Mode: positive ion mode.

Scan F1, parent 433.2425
58.065:100%(C3H8N+) 86.096:12%(C5H12N+) 115.086:15%(C5H11N2O+) 134.096:12%(C9H12N+) 141.066:16%(C6H9N2O2+) 160.075:90%(C10H10NO+) 169.060:24%(C7H9N2O3+) 171.149:21%(C9H19N2O+) 199.144:25%(C10H19N2O2+) 214.118:46%(C9H16N3O3+) 217.097:18%(C12H13N2O2+) 238.154:37%(C12H20N3O2+) 327.202:13%(C15H27N4O4+) 415.234:22%(C22H31N4O4+)
Which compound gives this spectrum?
Tentatively CC(C)CC1NC(=O)C(C)N(C)C(=O)CNC(=O)C(C(O)c2ccccc2)N(C)C1=O or a related isomer (C22H32N4O5, [M+H]+). Class: Carboxylic acids and derivatives. Confidence 0.65. Observed at 4.2 min.
Chance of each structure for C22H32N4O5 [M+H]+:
- CC(C)CC1NC(=O)C(C)N(C)C(=O)CNC(=O)C(C(O)c2ccccc2)N(C)C1=O: 0.65
- none of these: 0.35

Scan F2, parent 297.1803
84.081:31%(C5H10N+) 95.085:5%(C7H11+) 121.028:35%(C7H5O2+) 122.031:28% 123.033:19% 139.039:18%(C7H7O3+) 139.075:8%(C8H11O2+) 156.102:73%(C8H14NO2+) 183.065:33%(C9H11O4+) 184.096:100%(C9H14NO3+) 185.100:5% 189.090:9%(C12H13O2+) 251.091:8% 297.181:22%(precursor)
What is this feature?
Ion formula probably C15H25N2O4+. The call may need more than this one scan. Confidence 0.62. Observed at 4.3 min.

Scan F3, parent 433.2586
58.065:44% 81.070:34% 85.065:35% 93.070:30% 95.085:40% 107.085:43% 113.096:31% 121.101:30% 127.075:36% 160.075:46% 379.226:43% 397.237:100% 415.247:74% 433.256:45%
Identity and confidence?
Neutral losses: 2 H2O to 397.237. Low-mass fragments fit 127.075 C7H11O2+, 121.101 C9H13+, 113.096 C7H13O+, 107.085 C8H11+, 95.085 C7H11+, 93.070 C7H9+, 85.065 C5H9O+, 81.070 C6H9+, 58.065 C3H8N+. No formula scored well. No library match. Observed at 4.2 min.

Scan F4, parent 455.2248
208.068:1% 250.152:1% 281.083:1% 292.126:1% 306.142:2%(C13H21N3NaO4+) 313.162:11%(C15H22N4NaO2+) 314.166:1% 321.189:5%(C14H26N4NaO3+) 331.173:15%(C15H24N4NaO3+) 332.176:2% 349.183:37%(C15H26N4NaO4+) 350.186:4% 455.225:100%(precursor)
Identity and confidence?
Tentatively CC(C)CC1NC(=O)C(C)N(C)C(=O)CNC(=O)C(C(O)c2ccccc2)N(C)C1=O or a related isomer (C22H32N4O5, [M+Na]+). Confidence 0.52. Observed at 4.2 min.
Chance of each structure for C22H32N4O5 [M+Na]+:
- CC(C)CC1NC(=O)C(C)N(C)C(=O)CNC(=O)C(C(O)c2ccccc2)N(C)C1=O: 0.52
- none of these: 0.48

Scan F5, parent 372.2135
76.076:2%(C3H10NO+) 81.070:2%(C6H9+) 95.034:5%(C2H7O4+) 95.085:1%(C7H11+) 101.023:1%(C4H5O3+) 116.107:21%(C6H14NO+) 123.116:4%(C9H15+) 129.054:1%(C6H9O3+) 147.065:2%(C6H11O4+) 226.089:4% 227.092:3%(C12H14NNaO2+•) 301.164:1% 341.171:4%(C19H26NaO4+) 372.213:100%(precursor)
What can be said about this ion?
Likely formula C20H31NO4 ([M+Na]+, ion C20H31NNaO4+). Confidence 0.76. Observed at 4.2 min.

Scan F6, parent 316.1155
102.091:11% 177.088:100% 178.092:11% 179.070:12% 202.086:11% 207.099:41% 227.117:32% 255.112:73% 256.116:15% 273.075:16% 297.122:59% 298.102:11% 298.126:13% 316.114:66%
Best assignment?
Reads as calcium adduct ion (CaC11H22N3O5+). Confidence 0.57. Observed at 4.3 min.

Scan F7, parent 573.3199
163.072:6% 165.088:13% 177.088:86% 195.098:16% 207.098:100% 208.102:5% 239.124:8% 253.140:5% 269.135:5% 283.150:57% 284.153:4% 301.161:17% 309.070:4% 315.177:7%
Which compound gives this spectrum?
Ion formula probably C36H45O6+. This ion alone may not settle the call. Much of the strong signal is not assigned to this ion. Observed at 4.2 min.

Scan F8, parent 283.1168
110.096:12% 161.096:31%(C11H13O+) 173.059:56%(C11H9O2+) 177.088:100% 188.083:46%(C12H12O2+•) 189.090:62%(C12H13O2+) 205.085:52%(C12H13O3+) 206.093:24%(C12H14O3+•) 207.099:19% 209.164:14% 221.117:100%(C13H17O3+) 237.111:70%(C13H17O4+) 255.170:35% 265.106:23%(C14H17O5+)
What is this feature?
Likely formula C14H18O6 ([M+H]+, ion C14H19O6+). Confidence 0.92. Observed at 4.2 min.

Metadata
Species: Alternaria
Acquired on: Q Exactive
Method: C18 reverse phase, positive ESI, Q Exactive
Extract: ethyl acetate
Material: fungal culture extract
Time: 3 weeks
Dataset: Chemical and Genetic Fungal Diversity
Keywords: LCMS, ALTERNARIA
MassIVE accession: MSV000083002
